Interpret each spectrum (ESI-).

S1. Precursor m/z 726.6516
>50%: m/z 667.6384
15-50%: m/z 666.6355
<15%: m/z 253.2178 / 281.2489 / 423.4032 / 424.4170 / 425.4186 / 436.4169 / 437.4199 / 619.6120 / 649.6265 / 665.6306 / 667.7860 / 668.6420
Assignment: Ion formula probably C44H86NO6-. The selected precursor is its M+2 isotope peak. Eluted at 1113 s. CE 30.

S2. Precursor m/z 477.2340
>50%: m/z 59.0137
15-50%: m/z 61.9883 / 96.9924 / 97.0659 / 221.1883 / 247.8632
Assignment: Ion formula probably C22H37O11-. This scan alone may not settle the call. Estimated probability 0.84. Eluted at 1113 s. CE 30.
Fragment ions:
  97.0659 C6H9O-
  96.9924 C4HO3-
  59.0137 C2H3O2-

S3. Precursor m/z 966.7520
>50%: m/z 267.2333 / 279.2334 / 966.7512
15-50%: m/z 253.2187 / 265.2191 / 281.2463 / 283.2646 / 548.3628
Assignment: Ion formula probably C56H105NO9P-. Estimated probability 0.76. Eluted at 1113 s. CE 30.
Fragment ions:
  966.7512 C56H105NO9P- (precursor)
  548.3628 C32H53O5P-•
  283.2646 C18H35O2-
  279.2334 C18H31O2-
  267.2333 C17H31O2-

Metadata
Source: Caenorhabditis elegans
MS platform: Thermo Orbitrap ID-X Tribrid
Preparation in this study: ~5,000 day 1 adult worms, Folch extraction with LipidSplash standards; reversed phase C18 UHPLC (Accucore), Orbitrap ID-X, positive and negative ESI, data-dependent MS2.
Run details: medium: NGM plates with OP50, 51 mM NaCl; genotype: osm-8(dr170) ptr-23(dr180) double mutant; material: whole worms (day 1 adults); method: negative mode lipidomics, C18; time: day 1 adult
Dataset: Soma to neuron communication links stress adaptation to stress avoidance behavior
